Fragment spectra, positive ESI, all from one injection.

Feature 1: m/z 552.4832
57.041 5
57.070 42 C4H9+
59.049 14 C3H7O+
69.070 14 C5H9+
71.085 87 C5H11+
76.883 5
83.085 15 C6H11+
85.101 100 C6H13+
87.080 10 C5H11O+
91.879 6
97.101 10 C7H13+
99.117 11 C7H15+
103.075 26 C5H11O2+
111.116 32 C8H15+
113.132 10 C8H17+
117.091 17 C6H13O2+
125.132 20 C9H17+
127.148 9 C9H19+
159.928 5
161.117 8 C8H17O3+
181.226 5
197.839 6
209.103 5
259.293 6
353.386 6
360.239 6
436.936 6
531.834 5
Annotation: C30H66NO7+; most likely C30H62O7 as [M+NH4]+. No structure assigned. Class: Organooxygen compounds. RT 671 s.
Chance of each structure for C30H62O7 [M+NH4]+: 0.38 CCCCCCCCCCCCOCC(C)OCC(C)OCC(C)OCC(C)OCC(C)OCC(C)O; 0.05 CCCCCCCCCCCCCCCOCC(C)OCC(C)OCC(C)OCCOCCOCCO; 0.57 other

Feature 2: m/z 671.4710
471.289 1 C23H44NaO8+
527.353 1 C27H52NaO8+
671.469 100 precursor
Annotation: C35H68NaO10+; most likely C35H68O10 as [M+Na]+. No structure assigned. RT 678 s.

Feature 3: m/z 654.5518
57.070 52 C4H9+
59.049 18 C3H7O+
69.070 18 C5H9+
71.085 98 C5H11+
83.085 7 C6H11+
85.101 100 C6H13+
87.080 7 C5H11O+
89.059 23
97.101 20 C7H13+
99.116 19 C7H15+
103.075 37 C5H11O2+
111.117 36 C8H15+
113.132 8 C8H17+
117.090 11 C6H13O2+
125.132 20 C9H17+
127.147 8 C9H19+
130.876 4
145.121 8 C8H17O2+
147.101 21 C7H15O3+
161.116 10 C8H17O3+
205.143 5 C10H21O4+
305.892 4
311.294 25 C20H39O2+
335.710 4
512.127 5
546.946 4
606.049 4
644.747 6
Annotation: Best ion formula, uncertain: C35H76NO9+. Class: Organooxygen compounds. RT 680 s.

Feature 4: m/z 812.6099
171.138 3
199.169 90 C12H23O2+
227.200 100 C14H27O2+
241.214 2
255.230 3
Annotation: Likely CCCCCCCCCCCC(=O)OCCOCCOCCOCCOCCOCCOCCOCCOCCOCCOC(=O)CCCCCCCCC or a close isomer (C42H82O13, [M+NH4]+). Class: Glycerolipids. RT 684 s.
Chance of each structure for C42H82O13 [M+NH4]+: 0.76 CCCCCCCCCCCC(=O)OCCOCCOCCOCCOCCOCCOCCOCCOCCOCCOC(=O)CCCCCCCCC; 0.24 other

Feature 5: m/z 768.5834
199.169 93 C12H23O2+
227.200 100 C14H27O2+
Annotation: Likely CCCCCCCCCCCC(=O)OCCOCCOCCOCCOCCOCCOCCOCCOCCOC(=O)CCCCCCCCC or a close isomer (C40H78O12, [M+NH4]+). Class: Glycerolipids. RT 685 s.
Chance of each structure for C40H78O12 [M+NH4]+: 0.79 CCCCCCCCCCCC(=O)OCCOCCOCCOCCOCCOCCOCCOCCOCCOC(=O)CCCCCCCCC; 0.21 other

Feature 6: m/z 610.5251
56.934 4
57.070 38 C4H9+
59.049 18 C3H7O+
60.907 4
69.070 12 C5H9+
71.085 93 C5H11+
83.085 16 C6H11+
85.101 100 C6H13+
89.060 12
90.923 4
97.101 18 C7H13+
99.117 11 C7H15+
101.096 5 C6H13O+
103.075 29 C5H11O2+
104.981 4 C2HO5+
111.116 36 C8H15+
113.132 10 C8H17+
117.091 17 C6H13O2+
125.132 21 C9H17+
127.148 10 C9H19+
147.102 8
161.117 11 C8H17O3+
173.132 5 C13H17+
227.200 9 C14H27O2+
237.170 5
311.295 20
411.137 8
531.382 14
Annotation: [M+NH4]+ of C33H68O8; a weak lead is CCCCCCCCCCCCCCOCC(C)OCC(C)OCC(C)OCC(C)OCC(C)OCCOCCO or something close to it. Class: Organooxygen compounds. RT 685 s.
Chance of each structure for C33H68O8 [M+NH4]+: 0.20 CCCCCCCCCCCCCCCOCC(C)OCC(C)OCC(C)OCC(C)OCCOCCOCCO; 0.11 CCCCCCCCCCCCCCOCC(C)OCC(C)OCC(C)OCC(C)OCC(C)OCCOCCO; 0.69 other

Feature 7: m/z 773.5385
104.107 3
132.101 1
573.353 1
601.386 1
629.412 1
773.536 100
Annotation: Composition C40H78NaO12+; not identified further. This ion alone may not settle the call. RT 686 s.

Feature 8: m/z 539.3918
339.213 3 C17H32NaO5+
340.216 1
395.275 2 C21H40NaO5+
539.390 100 precursor
Annotation: Best ion formula, uncertain: C29H56NaO7+. RT 687 s.

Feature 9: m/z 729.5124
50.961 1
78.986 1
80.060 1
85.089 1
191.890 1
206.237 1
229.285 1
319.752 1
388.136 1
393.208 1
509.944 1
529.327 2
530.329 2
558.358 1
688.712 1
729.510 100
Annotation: Best ion formula, uncertain: C38H74NaO11+. This ion alone may not settle the call. RT 688 s.

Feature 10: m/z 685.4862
485.306 1 C24H46NaO8+
513.337 1 C26H50NaO8+
685.483 100 precursor
Annotation: C36H70NaO10+; most likely C36H70O10 as [M+Na]+. No structure assigned. RT 688 s.
Chance of each structure for C36H70O10 [M+Na]+: 0.46 CCCCCCCCCCCC(=O)OCCOCCOCCOCCOCCOCCOCCOC(=O)CCCCCCCCC; 0.54 other

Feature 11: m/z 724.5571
87.044 3
89.059 9
101.059 3
133.085 7
145.085 3
171.137 43 C10H19O2+
185.153 17 C11H21O2+
199.169 70 C12H23O2+
213.184 13 C13H25O2+
227.200 100 C14H27O2+
241.216 25 C15H29O2+
255.231 48 C16H31O2+
269.247 8 C17H33O2+
337.309 8 C22H41O2+
Annotation: [M+NH4]+ of C38H74O11; a weak lead is CCCCCCCCCCCC(=O)OCCOCCOCCOCCOCCOCCOCCOCCOC(=O)CCCCCCCCC or something close to it. RT 689 s.
Chance of each structure for C38H74O11 [M+NH4]+: 0.54 CCCCCCCCCCCC(=O)OCCOCCOCCOCCOCCOCCOCCOCCOC(=O)CCCCCCCCC; 0.46 other

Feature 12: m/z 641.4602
441.280 1 C22H42NaO7+
469.311 1 C24H46NaO7+
641.457 100 precursor
Annotation: C34H66NaO9+; most likely C34H66O9 as [M+Na]+. No structure assigned. RT 690 s.
Chance of each structure for C34H66O9 [M+Na]+: 0.43 CCCCCCCCCCCC(=O)OCCOCCOCCOCCOCCOCCOC(=O)CCCCCCCCC; 0.57 other

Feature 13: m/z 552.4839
57.070 64 C4H9+
59.049 34 C3H7O+
61.963 12
71.085 100 C5H11+
85.101 100 C6H13+
86.088 13
99.117 27 C7H15+
113.133 13 C8H17+
117.091 44 C6H13O2+
185.043 13
268.728 14
321.664 14
361.810 13
369.007 13
435.015 17
536.565 13
544.040 14
Annotation: C30H66NO7+; most likely C30H62O7 as [M+NH4]+. No structure assigned. Class: Organooxygen compounds. RT 693 s.
Chance of each structure for C30H62O7 [M+NH4]+: 0.38 CCCCCCCCCCCCOCC(C)OCC(C)OCC(C)OCC(C)OCC(C)OCC(C)O; 0.05 CCCCCCCCCCCCCCCOCC(C)OCC(C)OCC(C)OCCOCCOCCO; 0.57 other

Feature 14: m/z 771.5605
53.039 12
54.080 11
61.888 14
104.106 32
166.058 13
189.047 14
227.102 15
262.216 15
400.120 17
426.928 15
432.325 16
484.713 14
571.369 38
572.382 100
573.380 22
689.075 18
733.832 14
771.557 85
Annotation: Fragments with one fitting formula: 104.106 C5H14NO+, 53.039 C4H5+. Often a marker: 104.106 (choline); isomers are possible. RT 734 s.

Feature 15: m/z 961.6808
53.979 1
74.044 1
100.061 1
116.844 1
122.920 1
227.199 1 C14H27O2+
283.189 1 C16H27O4+
306.035 1
309.277 7 C20H37O2+
323.257 4 C20H35O3+
425.262 1
438.873 1
501.036 1
529.792 1
961.674 100 precursor
Annotation: C50H98NaO15+; most likely C50H98O15 as [M+Na]+. No structure assigned. Class: Glycerolipids. This ion alone may not settle the call. RT 742 s.

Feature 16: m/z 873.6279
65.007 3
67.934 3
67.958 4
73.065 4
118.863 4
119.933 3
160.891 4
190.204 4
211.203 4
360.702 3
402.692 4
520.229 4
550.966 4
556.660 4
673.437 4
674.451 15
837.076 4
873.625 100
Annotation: Best ion formula, uncertain: C46H90NaO13+. This ion alone may not settle the call. RT 749 s.

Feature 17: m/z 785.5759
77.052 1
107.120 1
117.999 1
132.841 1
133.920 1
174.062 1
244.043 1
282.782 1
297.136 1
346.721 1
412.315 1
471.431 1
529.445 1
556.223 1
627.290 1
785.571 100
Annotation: Best ion formula, uncertain: C42H82NaO11+. This ion alone may not settle the call. RT 755 s.

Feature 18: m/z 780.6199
89.059 6
95.085 2
101.059 4 C5H9O2+
133.085 5
145.086 3
199.169 14 C12H23O2+
213.184 3
227.200 100 C14H27O2+
241.215 67 C15H29O2+
255.231 79 C16H31O2+
269.247 11 C17H33O2+
283.262 14 C18H35O2+
Annotation: Best ion formula, uncertain: C42H86NO11+. RT 759 s.
Chance of each structure for C42H82O11 [M+NH4]+: 0.21 CCCCCCCCCCCCCC(=O)OCCOCCOCCOCCOCCOCCOCCOCCOC(=O)CCCCCCCCCCC (in silico); 0.79 other

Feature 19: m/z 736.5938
199.169 8 C12H23O2+
227.200 100 C14H27O2+
241.215 6 C15H29O2+
255.231 84 C16H31O2+
283.262 6 C18H35O2+
437.321 4
438.326 5
Annotation: C40H82NO10+; most likely C40H78O10 as [M+NH4]+. No structure assigned. Class: Glycerolipids. A better scan would help confirm this. RT 763 s.
Chance of each structure for C40H78O10 [M+NH4]+: 0.15 CCCCCCCCCCCCCC(=O)OCCOCCOCCOCCOCCOCCOCCOC(=O)CCCCCCCCCCC (in silico); 0.85 other

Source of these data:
Source given for the study: environmental samples
MS platform: LTQ Orbitrap Elite
Preparation in this study: Water extracted by PPL solid-phase extraction; aerosol collected on quartz fiber filters and extracted; LC-MS/MS in positive mode on LTQ Orbitrap Elite.
Site: Imperial Beach
Extract: PPL solid-phase extraction
Setting: pier ocean water
Material: seawater or river water
Latitude and longitude as deposited: 32.58 N, 117.14 W
Method: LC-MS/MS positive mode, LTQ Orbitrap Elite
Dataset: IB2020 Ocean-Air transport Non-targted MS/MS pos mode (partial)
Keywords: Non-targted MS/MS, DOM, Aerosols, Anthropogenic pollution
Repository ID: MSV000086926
